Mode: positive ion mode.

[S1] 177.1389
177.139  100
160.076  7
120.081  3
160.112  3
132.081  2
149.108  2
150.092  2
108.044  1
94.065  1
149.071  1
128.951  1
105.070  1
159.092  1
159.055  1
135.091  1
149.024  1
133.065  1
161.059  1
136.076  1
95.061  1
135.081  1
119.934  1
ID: Tentative composition C11H17N2+. RT 2.1 min.

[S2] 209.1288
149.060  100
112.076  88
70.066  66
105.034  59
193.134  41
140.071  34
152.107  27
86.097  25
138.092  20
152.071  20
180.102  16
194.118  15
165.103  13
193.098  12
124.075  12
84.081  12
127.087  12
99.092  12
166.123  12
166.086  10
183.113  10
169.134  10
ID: The ion is C11H17N2O2+. A better scan would help confirm this. Confidence 0.95. RT 2.1 min.
Assigned peaks: 193.098 = C10H13N2O2+ loss of CH4; 183.113 = C9H15N2O2+ loss of C2H2; 180.102 = C10H14NO2+ loss of CH3N; 166.123 = C10H16NO+ loss of HNCO; 166.086 = C9H12NO2+ loss of C2H5N; 165.103 = C9H13N2O+ loss of C2H4O; 152.107 = C9H14NO+ loss of C2H3NO; 152.071 = C8H10NO2+ loss of C3H7N; 149.060 = C9H9O2+ loss of C2H8N2; 140.071 = C7H10NO2+ loss of C4H7N; 138.092 = C8H12NO+ loss of C3H5NO; 127.087 = C6H11N2O+ loss of C5H6O; 124.075 = C7H10NO+ loss of C4H7NO; 112.076 = C6H10NO+ loss of C5H7NO; 105.034 = C7H5O+; 99.092 = C5H11N2+; 86.097 = C5H12N+; 84.081 = C5H10N+; 70.066 = C4H8N+

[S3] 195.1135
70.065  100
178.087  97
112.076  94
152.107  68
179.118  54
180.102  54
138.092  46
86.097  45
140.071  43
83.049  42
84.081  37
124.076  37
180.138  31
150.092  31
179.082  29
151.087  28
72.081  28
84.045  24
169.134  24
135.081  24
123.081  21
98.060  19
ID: Likely formula C10H14N2O2 ([M+H]+, ion C10H15N2O2+). Confidence 0.73. RT 2.1 min.
Assigned peaks: 179.082 = C9H11N2O2+ loss of CH4; 178.087 = C10H12NO2+ loss of NH3; 152.107 = C9H14NO+ loss of HNCO; 151.087 = C8H11N2O+ loss of C2H4O; 150.092 = C9H12NO+ loss of CH3NO; 140.071 = C7H10NO2+ loss of C3H5N; 138.092 = C8H12NO+ loss of C2H3NO; 135.081 = C9H11O+ loss of CH4N2O; 124.076 = C7H10NO+ loss of C3H5NO; 123.081 = C8H11O+ loss of C2H4N2O; 112.076 = C6H10NO+ loss of C4H5NO; 98.060 = C5H8NO+ loss of C5H7NO; 86.097 = C5H12N+; 84.081 = C5H10N+; 84.045 = C4H6NO+; 83.049 = C5H7O+; 72.081 = C4H10N+; 70.065 = C4H8N+

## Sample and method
Source: Homo sapiens
Mass spectrometer: Q Exactive
Sample: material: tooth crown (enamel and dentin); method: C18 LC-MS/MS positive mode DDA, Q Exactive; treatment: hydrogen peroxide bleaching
Study: phase 3 300 human teeth samples
Repository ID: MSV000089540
